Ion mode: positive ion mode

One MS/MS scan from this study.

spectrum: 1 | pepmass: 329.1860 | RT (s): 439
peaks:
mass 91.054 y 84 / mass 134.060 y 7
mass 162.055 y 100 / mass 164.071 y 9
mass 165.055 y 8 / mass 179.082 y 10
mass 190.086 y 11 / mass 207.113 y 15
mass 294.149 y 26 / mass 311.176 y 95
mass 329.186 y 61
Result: Likely labetalol, CC(CCc1ccccc1)NCC(O)c1ccc(O)c(C(N)=O)c1 or a close isomer (C19H24N2O3, [M+H]+). Confidence 0.80.
Fragment ions: m/z 91.054 C7H7+; m/z 134.060 C8H8NO+; m/z 162.055 C9H8NO2+; m/z 164.071 C9H10NO2+; m/z 165.055 C9H9O3+; m/z 179.082 C9H11N2O2+; m/z 190.086 C11H12NO2+; m/z 207.113 C11H15N2O2+; m/z 294.149 C19H20NO2+; m/z 311.176 C19H23N2O2+; m/z 329.186 precursor
